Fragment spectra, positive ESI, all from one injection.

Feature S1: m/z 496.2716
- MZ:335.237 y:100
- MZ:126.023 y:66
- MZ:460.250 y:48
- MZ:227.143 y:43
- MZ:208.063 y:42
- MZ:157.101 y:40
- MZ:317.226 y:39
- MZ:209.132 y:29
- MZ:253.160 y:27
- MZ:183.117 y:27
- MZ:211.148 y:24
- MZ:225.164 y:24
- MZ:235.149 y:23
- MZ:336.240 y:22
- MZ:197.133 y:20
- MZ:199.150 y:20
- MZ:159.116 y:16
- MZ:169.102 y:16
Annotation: [M+H-H2O]+ of C26H43NO7S; a weak lead is 7-oxo-taurodeoxycholate, CC(CCC(=O)NCCS(=O)(=O)O)C1CCC2C3C(=O)CC4CC(O)CCC4(C)C3CC(O)C12C or something close to it. Likely class: Steroids and steroid derivatives. Estimated probability 0.52. Elutes at 4.1 min.
Peak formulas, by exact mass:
126.023 = C2H8NO3S+
157.101 = C12H13+
159.116 = C12H15+
183.117 = C14H15+
197.133 = C15H17+
208.063 = C7H14NO4S+
209.132 = C16H17+
211.148 = C16H19+
225.164 = C17H21+
227.143 = C16H19O+
235.149 = C18H19+
253.160 = C18H21O+
317.226 = C24H29+ loss of C2H13NO6S
335.237 = C24H31O+ loss of C2H11NO5S
460.250 = C26H38NO4S+ loss of 2 H2O
Structure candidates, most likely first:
7-oxo-taurodeoxycholate, CC(CCC(=O)NCCS(=O)(=O)O)C1CCC2C3C(=O)CC4CC(O)CCC4(C)C3CC(O)C12C as [M+H-H2O]+ 0.28
CC(CCC(=O)NCCS(=O)(=O)O)C1CCC2C3=CCC4CC(O)CCC4(C)C3CC(=O)C21C as [M+H]+ (in silico) 0.09
not listed 0.63

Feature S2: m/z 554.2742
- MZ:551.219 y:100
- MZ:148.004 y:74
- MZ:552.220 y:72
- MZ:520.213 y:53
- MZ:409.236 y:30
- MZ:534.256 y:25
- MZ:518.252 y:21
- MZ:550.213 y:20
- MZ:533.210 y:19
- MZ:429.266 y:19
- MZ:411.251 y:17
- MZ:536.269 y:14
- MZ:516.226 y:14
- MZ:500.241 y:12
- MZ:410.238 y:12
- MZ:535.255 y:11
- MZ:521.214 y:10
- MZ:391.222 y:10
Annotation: Ion C26H45NNaO8S+, likely [M+Na]+ of C26H45NO8S; structure open. Much of the strong signal is not assigned to this ion. Elutes at 4.2 min.

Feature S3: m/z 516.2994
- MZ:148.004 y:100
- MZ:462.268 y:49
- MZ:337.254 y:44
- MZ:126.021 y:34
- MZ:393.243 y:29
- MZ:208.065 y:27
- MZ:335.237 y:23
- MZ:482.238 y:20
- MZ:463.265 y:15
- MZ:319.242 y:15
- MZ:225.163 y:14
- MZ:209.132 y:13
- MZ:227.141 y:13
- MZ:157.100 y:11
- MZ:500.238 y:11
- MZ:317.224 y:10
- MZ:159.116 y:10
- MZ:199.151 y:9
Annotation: The ion is C26H46NO7S+. Elutes at 4.1 min.

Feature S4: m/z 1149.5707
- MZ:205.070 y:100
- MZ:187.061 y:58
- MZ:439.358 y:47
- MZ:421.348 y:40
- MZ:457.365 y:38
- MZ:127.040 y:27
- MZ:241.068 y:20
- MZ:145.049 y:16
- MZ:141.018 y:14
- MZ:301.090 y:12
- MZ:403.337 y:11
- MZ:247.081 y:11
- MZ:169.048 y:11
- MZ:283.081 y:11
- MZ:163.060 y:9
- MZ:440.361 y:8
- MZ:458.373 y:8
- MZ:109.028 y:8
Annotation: [M+H]+ of C55H88O25; a weak lead is CC(=O)OC1C(OC2OC(C)C(O)C(O)C2O)C(C)(C)CC2C3=CCC4C5(C)CCC(OC6OC(C(=O)O)C(O)C(OC7OC(CO)C(O)C7O)C6OC6OC(CO)C(O)C(O)C6O)C(C)(C)C5CCC4(C)C3(C)CC(O)C21CO or something close to it. Estimated probability 0.51. Elutes at 4.3 min.
Peak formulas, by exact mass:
109.028 = C6H5O2+
141.018 = C6H5O4+
145.049 = C6H9O4+
163.060 = C6H11O5+
187.061 = C8H11O5+
205.070 = C8H13O6+
247.081 = C10H15O7+
283.081 = C13H15O7+
403.337 = C30H43+
421.348 = C30H45O+
439.358 = C30H47O2+

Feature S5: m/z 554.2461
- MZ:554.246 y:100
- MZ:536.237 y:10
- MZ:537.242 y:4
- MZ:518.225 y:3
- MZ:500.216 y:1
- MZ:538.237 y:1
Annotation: Losses from the precursor: H2O to 536.237, 2 H2O to 518.225. Elutes at 4.6 min.

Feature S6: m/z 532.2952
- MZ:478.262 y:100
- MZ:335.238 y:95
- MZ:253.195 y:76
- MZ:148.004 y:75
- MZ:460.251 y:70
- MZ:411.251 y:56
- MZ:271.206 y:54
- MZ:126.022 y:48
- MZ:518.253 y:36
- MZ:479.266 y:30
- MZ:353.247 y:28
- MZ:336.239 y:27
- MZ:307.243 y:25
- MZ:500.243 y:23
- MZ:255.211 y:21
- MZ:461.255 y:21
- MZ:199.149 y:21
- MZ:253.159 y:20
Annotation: Best ion formula, uncertain: C26H46NO8S+. Estimated probability 0.57. Elutes at 4.3 min.
Peak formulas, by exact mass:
126.022 = C2H8NO3S+
199.149 = C15H19+
253.159 = C18H21O+
253.195 = C19H25+
255.211 = C19H27+
271.206 = C19H27O+
307.243 = C23H31+
335.238 = C24H31O+ loss of C2H15NO7S
353.247 = C24H33O2+ loss of C2H13NO6S
460.251 = C26H38NO4S+ loss of H8O4
478.262 = C26H40NO5S+ loss of 3 H2O
500.243 = C25H40O8S+•

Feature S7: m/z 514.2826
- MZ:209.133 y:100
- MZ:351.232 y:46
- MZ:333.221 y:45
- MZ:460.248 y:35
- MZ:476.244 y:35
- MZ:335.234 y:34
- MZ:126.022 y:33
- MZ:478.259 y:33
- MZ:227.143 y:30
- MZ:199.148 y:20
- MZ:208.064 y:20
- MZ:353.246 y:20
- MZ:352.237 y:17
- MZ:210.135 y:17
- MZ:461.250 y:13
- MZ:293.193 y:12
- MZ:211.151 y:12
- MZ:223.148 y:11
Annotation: Best ion formula, uncertain: C26H44NO7S+. Likely class: Steroids and steroid derivatives. Estimated probability 0.71. Elutes at 4.1 min.
Peak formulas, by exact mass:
126.022 = C2H8NO3S+
199.148 = C15H19+
208.064 = C7H14NO4S+
209.133 = C16H17+
211.151 = C13H23S+
223.148 = C17H19+
227.143 = C16H19O+
293.193 = C18H29OS+
333.221 = C24H29O+ loss of C2H15NO6S
351.232 = C24H31O2+ loss of C2H13NO5S
353.246 = C24H33O2+ loss of C2H11NO5S
460.248 = C23H40O7S+•
Structure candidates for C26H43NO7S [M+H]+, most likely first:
7-oxo-taurodeoxycholate, CC(CCC(=O)NCCS(=O)(=O)O)C1CCC2C3C(=O)CC4CC(O)CCC4(C)C3CC(O)C12C 0.25
not listed 0.75

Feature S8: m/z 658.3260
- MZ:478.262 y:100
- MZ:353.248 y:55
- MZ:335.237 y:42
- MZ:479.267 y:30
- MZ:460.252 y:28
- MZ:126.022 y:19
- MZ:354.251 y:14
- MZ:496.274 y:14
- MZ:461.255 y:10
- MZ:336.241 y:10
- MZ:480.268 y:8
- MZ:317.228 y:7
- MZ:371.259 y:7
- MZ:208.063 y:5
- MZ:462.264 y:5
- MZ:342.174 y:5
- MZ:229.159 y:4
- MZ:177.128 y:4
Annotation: Ion C32H52NO11S+, likely [M+H]+ of C32H51NO11S; structure open. Likely class: Steroids and steroid derivatives. Estimated probability 0.88. Elutes at 4.4 min.
Peak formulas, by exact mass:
126.022 = C2H8NO3S+
208.063 = C7H14NO4S+
335.237 = C24H31O+
342.174 = C17H28NO4S+
353.248 = C24H33O2+
462.264 = C29H36NO4+ loss of C3H16O7S
478.262 = C26H40NO5S+ loss of C6H12O6
Structure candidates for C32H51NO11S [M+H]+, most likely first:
CC(CCC(=O)NCCS(=O)(=O)O)C1CCC2C3C(OC4OC(CO)C(O)C(O)C4O)CC4=CC(=O)CCC4(C)C3CCC12C (in silico) 0.15
not listed 0.85

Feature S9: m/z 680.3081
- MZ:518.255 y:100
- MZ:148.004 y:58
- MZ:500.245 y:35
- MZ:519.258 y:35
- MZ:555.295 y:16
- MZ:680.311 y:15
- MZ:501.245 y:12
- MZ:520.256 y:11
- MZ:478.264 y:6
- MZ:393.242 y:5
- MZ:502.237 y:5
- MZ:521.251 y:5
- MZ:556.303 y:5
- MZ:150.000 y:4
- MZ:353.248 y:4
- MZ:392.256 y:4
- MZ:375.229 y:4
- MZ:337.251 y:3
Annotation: Best ion formula, uncertain: C32H51NNaO11S+. Estimated probability 0.69. Elutes at 4.4 min.
Peak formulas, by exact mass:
393.242 = C21H38NaO3S+
478.264 = C22H40NO10+
500.245 = C26H39NNaO5S+ loss of C6H12O6
501.245 = C26H38NaO8+ loss of C6H13NO3S
518.255 = C26H41NNaO6S+ loss of C6H10O5
555.295 = C27H48NaO8S+ loss of C5H3NO3
680.311 = precursor

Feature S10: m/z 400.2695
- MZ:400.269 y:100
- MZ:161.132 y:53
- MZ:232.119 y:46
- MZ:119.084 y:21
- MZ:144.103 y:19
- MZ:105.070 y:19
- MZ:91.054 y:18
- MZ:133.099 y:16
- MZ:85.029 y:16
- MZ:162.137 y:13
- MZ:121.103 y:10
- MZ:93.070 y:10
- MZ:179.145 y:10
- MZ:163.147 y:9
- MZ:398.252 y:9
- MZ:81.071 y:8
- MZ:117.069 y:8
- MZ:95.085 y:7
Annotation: A weak lead: CAR 14:2;O2, C21H37NO6, [M+H]+. Estimated probability 0.81. Elutes at 4.0 min.
Peak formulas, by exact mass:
85.029 = C4H5O2+
91.054 = C7H7+
93.070 = C7H9+
95.085 = C7H11+
105.070 = C8H9+
117.069 = C9H9+
161.132 = C12H17+
163.147 = C12H19+
232.119 = C10H18NO5+ loss of C11H20O
400.269 = precursor

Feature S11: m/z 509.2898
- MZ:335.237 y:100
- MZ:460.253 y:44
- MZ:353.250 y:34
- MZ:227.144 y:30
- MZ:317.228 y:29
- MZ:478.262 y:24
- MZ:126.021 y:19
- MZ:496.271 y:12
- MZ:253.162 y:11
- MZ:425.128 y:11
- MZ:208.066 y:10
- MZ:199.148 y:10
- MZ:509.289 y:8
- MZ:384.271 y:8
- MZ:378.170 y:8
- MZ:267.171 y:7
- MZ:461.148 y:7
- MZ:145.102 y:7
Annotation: Ion C23H45N2O8S+, likely [M+H]+ of C23H44N2O8S; structure open. Likely class: Fatty Acyls. This scan alone may not settle the call. Estimated probability 0.84. Elutes at 4.3 min.
Peak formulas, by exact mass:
126.021 = C2H8NO3S+
199.148 = C15H19+
208.066 = C10H12N2OS+•
227.144 = C16H19O+
253.162 = C15H25OS+
335.237 = C16H35N2O3S+ loss of C7H10O5
353.250 = C21H37O2S+ loss of C2H8N2O6
509.289 = precursor
Structure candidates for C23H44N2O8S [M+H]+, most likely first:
C[N+](C)(C)CC(CC(=O)[O-])OC(=O)CCCCCCCCCCCCC(=O)NCCS(=O)(=O)O (in silico) 0.18
not listed 0.82

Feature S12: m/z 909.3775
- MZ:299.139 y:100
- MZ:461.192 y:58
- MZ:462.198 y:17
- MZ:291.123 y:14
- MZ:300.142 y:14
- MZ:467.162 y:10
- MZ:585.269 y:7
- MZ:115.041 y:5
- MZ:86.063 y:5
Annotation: [M+H]+ of C45H56N4O16; a weak lead is C=CC1=C(C)C(=Cc2[nH]c(Cc3[nH]c(C=C4NC(=O)C(C)=C4C=C)c(C)c3CCC(=O)OC3OC(CO)C(O)C(O)C3O)c(CCC(=O)OC3OC(CO)C(O)C(O)C3O)c2C)NC1=O or something close to it. Estimated probability 0.54. Elutes at 4.8 min.
Peak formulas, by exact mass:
291.123 = C16H19O5+
299.139 = C17H19N2O3+
461.192 = C23H29N2O8+
Structure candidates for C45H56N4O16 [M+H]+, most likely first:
C=CC1=C(C)C(=Cc2[nH]c(Cc3[nH]c(C=C4NC(=O)C(C)=C4C=C)c(C)c3CCC(=O)OC3OC(CO)C(O)C(O)C3O)c(CCC(=O)OC3OC(CO)C(O)C(O)C3O)c2C)NC1=O 0.54
C=CC1=C(C)C(=Cc2[nH]c(Cc3c(CCC(=O)OC4OC(CO)C(O)C(O)C4O)c(C)c(C=C4NC(=O)C(C)=C4C=C)n3C3OC(CO)C(O)C(O)C3O)c(CCC(=O)O)c2C)NC1=O (in silico) 0.03
not listed 0.43

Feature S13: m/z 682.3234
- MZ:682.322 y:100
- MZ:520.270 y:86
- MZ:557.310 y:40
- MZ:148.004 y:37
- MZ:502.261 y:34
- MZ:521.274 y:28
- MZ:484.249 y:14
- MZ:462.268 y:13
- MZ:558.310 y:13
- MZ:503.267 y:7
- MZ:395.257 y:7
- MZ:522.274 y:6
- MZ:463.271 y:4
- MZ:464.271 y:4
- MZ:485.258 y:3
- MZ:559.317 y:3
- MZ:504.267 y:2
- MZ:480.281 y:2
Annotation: Ion C32H53NNaO11S+, likely [M+Na]+ of C32H53NO11S; structure open. Likely class: Steroids and steroid derivatives. Estimated probability 0.89. Elutes at 4.6 min.
Peak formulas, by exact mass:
395.257 = C24H36NaO3+
520.270 = C26H43NNaO6S+ loss of C6H10O5
558.310 = C28H48NO8S+ loss of C4H5NaO3
682.322 = precursor
Structure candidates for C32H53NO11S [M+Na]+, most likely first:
CC(CCC(=O)NCCS(=O)(=O)O)C1CCC2C3C(=O)CC4CC(OC5OC(CO)C(O)C(O)C5O)CCC4(C)C3CCC12C (in silico) 0.14
CC(CCC(=O)NCCS(=O)(=O)O)C1CCC2C3C(OC4OC(CO)C(O)C(O)C4O)CC4CC(=O)CCC4(C)C3CCC12C (in silico) 0.04
not listed 0.82

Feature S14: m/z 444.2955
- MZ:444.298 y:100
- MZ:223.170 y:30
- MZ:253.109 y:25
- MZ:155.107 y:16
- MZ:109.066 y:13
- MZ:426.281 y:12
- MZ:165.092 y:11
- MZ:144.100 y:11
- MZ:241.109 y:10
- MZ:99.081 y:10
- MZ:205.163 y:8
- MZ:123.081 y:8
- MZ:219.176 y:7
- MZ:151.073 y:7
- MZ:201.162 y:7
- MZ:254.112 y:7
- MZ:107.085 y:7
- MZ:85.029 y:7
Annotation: Small ions: 155.107 C9H15O2+, 107.085 C8H11+, 99.081 C6H11O+. Elutes at 4.3 min.

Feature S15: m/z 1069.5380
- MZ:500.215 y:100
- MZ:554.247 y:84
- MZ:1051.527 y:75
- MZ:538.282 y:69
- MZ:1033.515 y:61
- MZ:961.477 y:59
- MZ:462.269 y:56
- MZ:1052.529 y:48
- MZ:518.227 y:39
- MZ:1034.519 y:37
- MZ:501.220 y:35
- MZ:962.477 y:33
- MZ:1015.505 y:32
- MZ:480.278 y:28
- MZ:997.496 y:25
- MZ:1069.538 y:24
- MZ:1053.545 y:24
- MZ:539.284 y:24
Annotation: Losses from the precursor: H2O to 1051.527, 2 H2O to 1033.515, 3 H2O to 1015.505. Elutes at 4.6 min.

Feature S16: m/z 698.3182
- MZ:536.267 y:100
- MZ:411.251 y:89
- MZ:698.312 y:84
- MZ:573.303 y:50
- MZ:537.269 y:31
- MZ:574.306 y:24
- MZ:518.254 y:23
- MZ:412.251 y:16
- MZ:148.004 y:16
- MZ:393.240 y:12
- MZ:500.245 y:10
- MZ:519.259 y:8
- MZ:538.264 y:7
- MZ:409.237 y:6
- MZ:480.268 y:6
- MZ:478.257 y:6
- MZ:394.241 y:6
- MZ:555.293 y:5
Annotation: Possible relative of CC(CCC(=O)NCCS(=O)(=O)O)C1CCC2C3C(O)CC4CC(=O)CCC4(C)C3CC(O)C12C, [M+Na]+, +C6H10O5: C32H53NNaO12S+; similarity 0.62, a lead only. Losses from the precursor: C6H10O5 to 536.267, C6H12O6 to 518.254. Elutes at 4.3 min.

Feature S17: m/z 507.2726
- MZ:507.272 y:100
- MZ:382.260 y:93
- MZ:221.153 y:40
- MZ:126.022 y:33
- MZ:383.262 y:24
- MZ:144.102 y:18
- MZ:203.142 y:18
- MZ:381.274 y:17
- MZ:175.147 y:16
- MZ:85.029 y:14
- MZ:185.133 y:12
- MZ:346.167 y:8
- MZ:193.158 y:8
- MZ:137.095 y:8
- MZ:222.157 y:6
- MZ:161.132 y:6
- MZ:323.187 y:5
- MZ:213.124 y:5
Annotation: Best ion formula, uncertain: C23H43N2O8S+. Estimated probability 0.51. Elutes at 4.1 min.
Peak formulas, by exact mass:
85.029 = C4H5O2+
126.022 = C2H8NO3S+
144.102 = C7H14NO2+
161.132 = C12H17+
185.133 = C14H17+
193.158 = C13H21O+
203.142 = C14H19O+
213.124 = C10H17N2O3+
221.153 = C14H21O2+
381.274 = C21H37N2O4+ loss of C2H6O4S
382.260 = C21H36NO5+ loss of C2H7NO3S
507.272 = precursor

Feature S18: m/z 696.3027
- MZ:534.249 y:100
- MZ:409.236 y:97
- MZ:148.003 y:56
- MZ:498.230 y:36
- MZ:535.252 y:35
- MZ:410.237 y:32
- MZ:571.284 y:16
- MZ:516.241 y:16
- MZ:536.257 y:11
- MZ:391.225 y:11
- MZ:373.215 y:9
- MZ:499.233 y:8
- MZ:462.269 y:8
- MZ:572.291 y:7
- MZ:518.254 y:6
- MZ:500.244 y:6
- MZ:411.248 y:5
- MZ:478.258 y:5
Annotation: Best ion formula, uncertain: C32H51NNaO12S+. Estimated probability 0.69. Elutes at 4.0 min.
Peak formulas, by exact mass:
391.225 = C24H32NaO3+
462.269 = C22H40NO9+
516.241 = C22H39NNaO11+ loss of C10H12OS
518.254 = C26H41NNaO6S+ loss of C6H10O6
534.249 = C26H41NNaO7S+ loss of C6H10O5
Structure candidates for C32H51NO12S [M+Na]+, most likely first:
CC(CCC(=O)NCCS(=O)(=O)O)C1CCC2C3C(O)CC4=CC(=O)CCC4(C)C3CC(OC3OC(CO)C(O)C(O)C3O)C12C (in silico) 0.12
CC(CCC(=O)NCCS(=O)(=O)O)C1CCC2C3C(OC4OC(CO)C(O)C(O)C4O)CC4=CC(=O)CCC4(C)C3CC(O)C12C (in silico) 0.03
not listed 0.85

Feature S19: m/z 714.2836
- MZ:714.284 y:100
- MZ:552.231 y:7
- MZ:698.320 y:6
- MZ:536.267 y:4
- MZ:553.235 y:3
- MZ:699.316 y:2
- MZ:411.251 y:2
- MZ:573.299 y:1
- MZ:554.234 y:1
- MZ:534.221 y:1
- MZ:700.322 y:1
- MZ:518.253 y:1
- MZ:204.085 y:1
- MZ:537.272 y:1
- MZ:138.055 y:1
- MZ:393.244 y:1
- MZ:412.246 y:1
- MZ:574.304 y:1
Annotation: Losses from the precursor: C6H10O5 to 552.231, C6H12O6 to 534.221. Small ions: 138.055 C7H8NO2+. Elutes at 4.2 min.

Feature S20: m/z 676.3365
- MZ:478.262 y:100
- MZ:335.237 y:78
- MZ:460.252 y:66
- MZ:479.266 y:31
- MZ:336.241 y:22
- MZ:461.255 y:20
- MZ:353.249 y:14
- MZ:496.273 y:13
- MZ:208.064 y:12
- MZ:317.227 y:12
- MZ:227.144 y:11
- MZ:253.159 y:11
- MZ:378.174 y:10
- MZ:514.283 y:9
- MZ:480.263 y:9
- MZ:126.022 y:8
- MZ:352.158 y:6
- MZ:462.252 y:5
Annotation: Ion C32H54NO12S+, likely [M+H]+ of C32H53NO12S; structure open. Likely class: Steroids and steroid derivatives. Estimated probability 0.83. Elutes at 4.2 min.
Peak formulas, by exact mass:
126.022 = C2H8NO3S+
208.064 = C7H14NO4S+
227.144 = C16H19O+
253.159 = C18H21O+
317.227 = C24H29+
335.237 = C24H31O+
352.158 = C18H26NO4S+
353.249 = C24H33O2+
460.252 = C22H38NO9+
478.262 = C26H40NO5S+ loss of C6H14O7
480.263 = C22H42NO8S+ loss of C10H12O4
496.273 = C26H42NO6S+ loss of C6H12O6
514.283 = C26H44NO7S+ loss of C6H10O5

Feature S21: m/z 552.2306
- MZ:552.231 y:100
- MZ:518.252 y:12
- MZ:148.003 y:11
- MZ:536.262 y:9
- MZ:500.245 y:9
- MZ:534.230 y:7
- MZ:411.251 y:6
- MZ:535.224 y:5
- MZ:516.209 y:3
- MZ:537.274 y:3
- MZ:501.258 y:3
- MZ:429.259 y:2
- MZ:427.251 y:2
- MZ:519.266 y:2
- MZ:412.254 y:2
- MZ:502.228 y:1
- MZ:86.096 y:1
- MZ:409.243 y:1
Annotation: Losses from the precursor: 2 H2O to 516.209. Small ions: 86.096 C5H12N+. Elutes at 4.3 min.

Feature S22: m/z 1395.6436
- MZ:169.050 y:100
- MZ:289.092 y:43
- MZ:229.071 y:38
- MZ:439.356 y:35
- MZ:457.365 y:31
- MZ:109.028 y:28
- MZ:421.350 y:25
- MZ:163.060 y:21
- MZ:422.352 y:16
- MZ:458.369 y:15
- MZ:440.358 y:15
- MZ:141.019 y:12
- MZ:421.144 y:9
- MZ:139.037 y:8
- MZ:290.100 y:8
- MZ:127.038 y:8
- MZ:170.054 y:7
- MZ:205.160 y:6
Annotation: Small ions: 141.019 C6H5O4+, 109.028 C6H5O2+. Elutes at 4.7 min.

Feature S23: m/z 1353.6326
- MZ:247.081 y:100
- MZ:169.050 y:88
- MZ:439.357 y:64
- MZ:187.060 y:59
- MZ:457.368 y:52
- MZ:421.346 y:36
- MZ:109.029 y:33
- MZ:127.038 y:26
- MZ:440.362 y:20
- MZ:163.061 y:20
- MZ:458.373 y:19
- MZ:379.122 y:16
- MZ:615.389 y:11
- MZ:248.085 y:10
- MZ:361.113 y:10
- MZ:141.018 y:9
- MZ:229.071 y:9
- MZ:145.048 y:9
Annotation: Best ion formula, uncertain: C63H101O31+. Likely class: Organooxygen compounds. Estimated probability 0.89. Elutes at 4.4 min.
Peak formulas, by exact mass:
109.029 = C6H5O2+
127.038 = C6H7O3+
141.018 = C6H5O4+
163.061 = C6H11O5+
169.050 = C8H9O4+
187.060 = C8H11O5+
229.071 = C10H13O6+
247.081 = C10H15O7+
361.113 = C15H21O10+
379.122 = C15H23O11+
421.346 = C30H45O+
439.357 = C30H47O2+
457.368 = C30H49O3+

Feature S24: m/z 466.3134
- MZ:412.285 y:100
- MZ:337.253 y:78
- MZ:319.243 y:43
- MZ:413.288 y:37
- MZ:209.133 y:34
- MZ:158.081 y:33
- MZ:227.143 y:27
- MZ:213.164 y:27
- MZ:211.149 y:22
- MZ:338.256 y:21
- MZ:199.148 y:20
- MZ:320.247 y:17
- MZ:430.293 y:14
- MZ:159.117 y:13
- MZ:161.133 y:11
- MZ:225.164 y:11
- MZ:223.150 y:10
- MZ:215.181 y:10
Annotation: Likely glycocholic acid, CC(CCC(=O)NCC(=O)O)C1CCC2C3C(O)CC4CC(O)CCC4(C)C3CC(O)C12C (C26H43NO6, [M+H]+). Estimated probability 0.89. Elutes at 4.9 min.
Peak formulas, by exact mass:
158.081 = C7H12NO3+
159.117 = C12H15+
161.133 = C12H17+
199.148 = C15H19+
209.133 = C16H17+
213.164 = C16H21+
225.164 = C17H21+
227.143 = C16H19O+
319.243 = C24H31+ loss of C2H13NO6
337.253 = C24H33O+ loss of C2H11NO5
412.285 = C26H38NO3+ loss of 3 H2O
Structure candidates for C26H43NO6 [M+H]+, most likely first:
glycocholic acid, CC(CCC(=O)NCC(=O)O)C1CCC2C3C(O)CC4CC(O)CCC4(C)C3CC(O)C12C 0.89
not listed 0.11

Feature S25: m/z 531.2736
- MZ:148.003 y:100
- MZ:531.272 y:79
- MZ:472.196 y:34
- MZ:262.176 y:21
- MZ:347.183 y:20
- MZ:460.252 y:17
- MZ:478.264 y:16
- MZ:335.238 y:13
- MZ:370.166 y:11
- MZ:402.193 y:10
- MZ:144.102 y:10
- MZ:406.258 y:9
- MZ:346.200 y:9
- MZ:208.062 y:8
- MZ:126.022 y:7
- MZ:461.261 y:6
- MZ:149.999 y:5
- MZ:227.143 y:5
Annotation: Ion C23H44N2NaO8S+, likely [M+Na]+ of C23H44N2O8S; structure open. Estimated probability 0.83. Elutes at 4.2 min.
Peak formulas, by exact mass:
126.022 = C2H8NO3S+
144.102 = C7H14NO2+
227.143 = C16H19O+
335.238 = C19H36NaOS+ loss of C4H8N2O7
346.200 = C20H28NO4+ loss of C3H16NNaO4S
370.166 = C16H29NNaO5S+ loss of C7H15NO3
472.196 = C20H35NNaO8S+ loss of C3H9N
531.272 = precursor
Structure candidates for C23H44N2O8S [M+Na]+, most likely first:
C[N+](C)(C)CC(CC(=O)[O-])OC(=O)CCCCCCCCCCCCC(=O)NCCS(=O)(=O)O (in silico) 0.20
not listed 0.80

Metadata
Source: Acinonyx jubatus
MS platform: maXis
This injection: health: healthy; treatment: Special Beef diet; material: feces
Data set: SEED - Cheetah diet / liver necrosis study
